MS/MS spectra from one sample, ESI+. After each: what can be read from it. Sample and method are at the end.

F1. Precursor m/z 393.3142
157.1026(379) C12H13+, 169.1012(84) C13H13+, 175.1137(128), 181.1014(151) C14H13+, 183.1180(120) C14H15+, 193.1033(86), 194.1075(77), 195.1172(274) C15H15+ loss of C13H26O, 196.1228(81), 197.1324(170) C15H17+ loss of C13H24O, 207.1160(212), 208.1250(178) C16H16+•, 209.1327(514) C16H17+ loss of C12H24O, 210.1356(127), 211.1481(197) C16H19+ loss of C12H22O, 221.1319(200) C17H17+ loss of C11H24O, 222.1399(157) C17H18+•, 223.1475(393) C17H19+ loss of C11H22O, 224.1523(99), 234.1412(213) C18H18+•, 235.1477(475) C18H19+ loss of C10H22O, 236.1538(164), 249.1634(999) C19H21+ loss of C9H20O, 250.1709(766) C19H22+•, 251.1779(560), 267.1741(96) C19H23O+ loss of C9H18, 375.3047(557) C28H39+ loss of H2O, 376.3073(171)
ID: Tentative composition C28H41O+. RT = 7.9 min

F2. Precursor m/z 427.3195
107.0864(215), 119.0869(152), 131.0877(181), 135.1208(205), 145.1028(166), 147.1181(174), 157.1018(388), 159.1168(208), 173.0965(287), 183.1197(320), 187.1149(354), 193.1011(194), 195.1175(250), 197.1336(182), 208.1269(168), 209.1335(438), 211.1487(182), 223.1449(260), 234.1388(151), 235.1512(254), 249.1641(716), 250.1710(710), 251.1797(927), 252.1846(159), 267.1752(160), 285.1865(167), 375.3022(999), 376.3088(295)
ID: Tentative composition C28H43O3+. RT = 7.9 min

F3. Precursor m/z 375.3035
134.0973(75), 149.1343(55), 155.0859(56) C12H11+, 157.1010(338) C12H13+, 171.1174(51) C13H15+, 181.1014(64) C14H13+ loss of C14H26, 183.1193(64), 195.1163(197) C15H15+ loss of C13H24, 197.1313(159), 207.1225(109), 208.1238(112), 209.1343(277) C16H17+ loss of C12H22, 210.1378(58), 211.1466(154), 221.1319(96) C17H17+ loss of C11H22, 222.1352(105), 223.1480(334) C17H19+ loss of C11H20, 224.1518(85), 233.1374(90), 234.1400(297) C18H18+•, 235.1498(546) C18H19+ loss of C10H20, 236.1575(109) C18H20+•, 248.1561(70), 249.1652(661) C19H21+ loss of C9H18, 250.1705(999), 251.1769(453), 252.1794(122), 375.3038(583) C28H39+ (precursor)
ID: Tentative composition C28H39+. Possibly formed in the source. RT = 8.0 min

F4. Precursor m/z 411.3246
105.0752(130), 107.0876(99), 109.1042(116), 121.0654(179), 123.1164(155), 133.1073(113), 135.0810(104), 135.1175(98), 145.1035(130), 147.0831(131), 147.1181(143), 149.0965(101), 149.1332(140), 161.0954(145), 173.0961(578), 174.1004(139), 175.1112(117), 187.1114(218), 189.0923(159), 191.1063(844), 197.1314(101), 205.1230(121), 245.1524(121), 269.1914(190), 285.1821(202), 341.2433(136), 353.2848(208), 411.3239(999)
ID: Formula candidates: C28H43O2+ (65% of fragment height). If C28H43O2+: fragment formulas: 353.2848 C25H37O+, 269.1914 C19H25O+, 205.1230 C13H17O2+, 191.1063 C12H15O2+, 189.0923 C12H13O2+, 187.1114 C13H15O+, 175.1112 C12H15O+, 173.0961 C12H13O+, 149.1332 C11H17+, 149.0965 C10H13O+, 147.1181 C11H15+, 135.1175 C10H15+, 135.0810 C9H11O+, 123.1164 C9H15+, 121.0654 C8H9O+. RT = 8.0 min

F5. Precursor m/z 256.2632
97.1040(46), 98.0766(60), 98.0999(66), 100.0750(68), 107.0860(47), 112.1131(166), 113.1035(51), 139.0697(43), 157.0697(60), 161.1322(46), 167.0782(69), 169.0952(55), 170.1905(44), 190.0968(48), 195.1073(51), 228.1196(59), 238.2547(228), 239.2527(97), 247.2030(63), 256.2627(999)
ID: Composition C16H34NO+; not identified further. RT = 8.0 min

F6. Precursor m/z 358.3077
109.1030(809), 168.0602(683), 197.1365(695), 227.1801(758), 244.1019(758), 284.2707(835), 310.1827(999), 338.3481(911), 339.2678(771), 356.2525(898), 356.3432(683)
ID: Tentative composition C22H41NNaO+. Another ion of the same compound would help confirm this. RT = 8.0 min

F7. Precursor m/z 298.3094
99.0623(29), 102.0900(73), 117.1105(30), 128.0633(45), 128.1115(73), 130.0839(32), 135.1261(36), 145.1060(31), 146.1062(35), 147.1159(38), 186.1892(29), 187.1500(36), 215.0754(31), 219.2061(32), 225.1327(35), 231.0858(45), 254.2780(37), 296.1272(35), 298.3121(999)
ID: Composition C19H40NO+; not identified further. A better scan would help confirm this. RT = 8.0 min

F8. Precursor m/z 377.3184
95.0883(29), 107.0870(73) C8H11+, 121.1017(52) C9H13+, 135.1171(32), 142.0788(51), 149.1333(90) C11H17+, 155.0847(35), 157.1019(999) C12H13+, 158.1055(101), 159.1173(508) C12H15+, 160.1215(56), 163.1506(24), 171.1177(92) C13H15+, 173.1323(34), 183.1169(48) C14H15+ loss of C14H26, 185.1321(36), 197.1327(83) C15H17+ loss of C13H24, 199.1465(34), 211.1477(29), 223.1470(38), 237.1638(42) C18H21+ loss of C10H20, 249.1622(35), 250.1687(36), 251.1782(37), 252.1825(31), 253.1947(50) C19H25+ loss of C9H16, 375.3031(39), 377.3193(593) C28H41+ (precursor)
ID: Tentative composition C28H41+. RT = 8.1 min

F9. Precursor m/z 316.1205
105.0697(37), 107.0504(167) C7H7O+, 119.0876(84), 123.0803(79) C8H11O+ loss of C9H8ClN3, 126.0104(28), 135.0809(86) C9H11O+ loss of C8H8ClN3, 135.1185(49), 141.0208(65), 147.0813(38), 154.0175(173) C6H5ClN3+ (*n1nc2ccc(Cl)cc2n1), 156.0153(68), 163.1132(56) C11H15O+ (*c1cc(C)cc(C(C)(C)C)c1O), 197.0852(128) C10H14ClN2+ loss of C7H5NO, 198.0878(24), 217.0302(45), 230.0356(22), 232.0500(36), 238.1183(36), 260.0587(999) C13H11ClN3O+ (*c1cc(C)cc(-n2nc3ccc(Cl)cc3n2)c1O), 261.0608(186), 262.0565(239), 272.0558(28), 300.0887(146), 302.0878(32), 316.1203(685) C17H19ClN3O+ (precursor)
ID: Likely Bumetrizole, Cc1cc(-n2nc3ccc(Cl)cc3n2)c(O)c(C(C)(C)C)c1 (C17H18ClN3O, [M+H]+). RT = 8.2 min.
Chance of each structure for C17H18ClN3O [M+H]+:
  Bumetrizole, Cc1cc(-n2nc3ccc(Cl)cc3n2)c(O)c(C(C)(C)C)c1: 0.89
  other: 0.11

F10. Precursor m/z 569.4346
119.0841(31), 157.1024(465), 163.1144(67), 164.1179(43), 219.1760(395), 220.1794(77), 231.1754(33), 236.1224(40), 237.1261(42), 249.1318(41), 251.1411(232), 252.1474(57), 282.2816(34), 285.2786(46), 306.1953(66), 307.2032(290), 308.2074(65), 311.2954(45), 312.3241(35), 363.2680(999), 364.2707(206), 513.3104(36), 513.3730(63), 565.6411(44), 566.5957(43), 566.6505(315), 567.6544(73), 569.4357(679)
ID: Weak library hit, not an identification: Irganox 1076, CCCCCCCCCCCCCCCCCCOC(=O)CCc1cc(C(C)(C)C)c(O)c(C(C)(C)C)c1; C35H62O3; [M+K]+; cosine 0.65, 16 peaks. Small ions: 157.1024 C12H13+. RT = 8.2 min

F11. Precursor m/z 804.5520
102.0865(25), 105.0708(24), 146.9823(999) C2H5NaO4P+, 164.9934(27), 184.0775(30), 193.1631(27), 219.0992(25), 233.1027(27), 245.2255(37), 263.2352(96) C16H32NaO+, 264.0979(29), 295.1463(35), 340.3910(37), 465.2301(55), 466.2349(33), 537.2987(40), 599.5060(254), 600.5086(62), 621.4851(492), 622.4912(269), 623.4960(89), 624.5063(34), 745.4181(24), 745.4778(302) C41H71NaO8P+ loss of C3H9N, 746.4059(30), 746.4833(144), 747.4788(41), 804.5560(151) C44H80NNaO8P+ (precursor)
ID: Tentatively the lipid PC 36:4 (C44H80NO8P, [M+Na]+). RT = 8.2 min

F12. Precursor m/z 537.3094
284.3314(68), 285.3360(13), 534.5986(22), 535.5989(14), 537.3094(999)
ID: Tentative composition C31H47NaO4P+. Another ion of the same compound would help confirm this. RT = 8.2 min

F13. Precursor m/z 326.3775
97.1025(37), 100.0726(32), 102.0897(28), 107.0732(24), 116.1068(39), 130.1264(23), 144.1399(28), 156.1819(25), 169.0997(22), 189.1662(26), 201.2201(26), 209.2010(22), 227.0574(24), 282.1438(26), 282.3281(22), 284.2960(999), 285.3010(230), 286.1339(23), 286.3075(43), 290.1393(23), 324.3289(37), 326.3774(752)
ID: Tentative composition C22H48N+. A better scan would help confirm this. RT = 8.3 min

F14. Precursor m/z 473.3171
95.0759(29), 105.0735(25), 147.1183(42) C11H15+, 181.1198(23), 229.1114(21), 249.0683(517) C13H14O3P+, 263.2549(22), 301.2363(25), 305.0940(31), 305.1297(831) C17H22O3P+ loss of C12H24, 306.1327(147), 361.1903(999), 362.1509(25), 362.1968(242), 363.2021(30), 417.2563(140) C25H38O3P+ loss of C4H8, 418.2552(45), 419.2556(28), 427.3169(21), 429.3159(55), 434.3033(23), 471.4704(39), 473.3217(55) C29H46O3P+ (precursor)
ID: Likely formula C29H45O3P ([M+H]+, ion C29H46O3P+). A better scan would help confirm this. RT = 8.4 min.
Chance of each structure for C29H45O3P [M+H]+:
  bis(2,4-ditert-butylphenyl) methyl phosphite, COP(Oc1ccc(C(C)(C)C)cc1C(C)(C)C)Oc1ccc(C(C)(C)C)cc1C(C)(C)C: 0.24
  CC(C)(C)c1ccc(OP(C)(=O)Oc2ccc(C(C)(C)C)cc2C(C)(C)C)c(C(C)(C)C)c1: 0.07
  Cc1cc(C(C)(C)C)c(OP(O)Oc2ccc(C(C)(C)C)cc2C(C)(C)C)c(C(C)(C)C)c1: 0.03
  other: 0.66

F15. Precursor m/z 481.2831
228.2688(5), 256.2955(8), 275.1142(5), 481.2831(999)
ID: Composition C28H43NaO3P+; not identified further. Another ion of the same compound would help confirm this. RT = 8.5 min

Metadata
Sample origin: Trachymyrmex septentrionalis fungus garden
MS platform: maXis
Run details: method: C18 reversed phase, ESI positive, maXis Q-TOF; material: fungus garden; extract: dichloromethane:methanol 2:1
Study: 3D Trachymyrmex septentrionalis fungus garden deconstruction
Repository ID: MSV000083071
